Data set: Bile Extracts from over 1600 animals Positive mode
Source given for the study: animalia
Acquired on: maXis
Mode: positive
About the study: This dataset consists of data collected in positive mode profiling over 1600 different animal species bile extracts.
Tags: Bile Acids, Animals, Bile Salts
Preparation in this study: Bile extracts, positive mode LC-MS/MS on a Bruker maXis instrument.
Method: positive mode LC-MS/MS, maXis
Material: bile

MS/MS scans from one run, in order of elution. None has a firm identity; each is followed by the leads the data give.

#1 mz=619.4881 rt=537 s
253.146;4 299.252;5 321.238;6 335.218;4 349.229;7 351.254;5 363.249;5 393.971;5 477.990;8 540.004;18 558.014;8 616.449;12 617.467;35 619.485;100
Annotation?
Best ion formula, uncertain: C36H68NaO6+. This ion alone may not settle the call.

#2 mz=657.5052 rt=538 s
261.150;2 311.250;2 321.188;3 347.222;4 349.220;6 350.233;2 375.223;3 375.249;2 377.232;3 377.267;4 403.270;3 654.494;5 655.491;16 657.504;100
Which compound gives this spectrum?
Best ion formula, uncertain: C39H70NaO6+. A better scan would help confirm this.

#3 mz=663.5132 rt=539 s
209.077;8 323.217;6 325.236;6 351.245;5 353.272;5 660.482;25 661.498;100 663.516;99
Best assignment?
Best ion formula, uncertain: C38H72NaO7+. A better scan would help confirm this.

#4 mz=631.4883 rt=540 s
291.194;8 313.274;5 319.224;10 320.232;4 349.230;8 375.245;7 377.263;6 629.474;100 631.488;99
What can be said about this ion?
The ion is C37H68NaO6+.

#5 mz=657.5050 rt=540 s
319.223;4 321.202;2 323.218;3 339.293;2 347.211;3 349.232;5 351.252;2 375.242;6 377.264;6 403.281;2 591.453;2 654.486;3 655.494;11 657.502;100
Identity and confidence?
Best ion formula, uncertain: C39H70NaO6+. A better scan would help confirm this.

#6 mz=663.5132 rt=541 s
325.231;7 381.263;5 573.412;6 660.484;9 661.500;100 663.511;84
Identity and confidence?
Best ion formula, uncertain: C38H72NaO7+. A better scan would help confirm this.

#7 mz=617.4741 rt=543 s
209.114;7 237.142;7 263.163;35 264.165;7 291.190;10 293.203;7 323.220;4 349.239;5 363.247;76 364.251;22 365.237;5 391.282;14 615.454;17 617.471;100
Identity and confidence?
Best ion formula, uncertain: C38H65O6+. This ion alone may not settle the call.

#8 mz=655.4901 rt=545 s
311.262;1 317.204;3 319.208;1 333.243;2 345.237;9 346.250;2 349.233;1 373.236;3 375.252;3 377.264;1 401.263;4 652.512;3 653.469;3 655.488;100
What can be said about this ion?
Best ion formula, uncertain: C39H68NaO6+.
Peak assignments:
  319.208 C23H27O+
  333.243 C21H33O3+
  345.237 C20H34NaO3+
  377.264 C21H38NaO4+
  401.263 C23H38NaO4+
  655.488 C39H68NaO6+ precursor
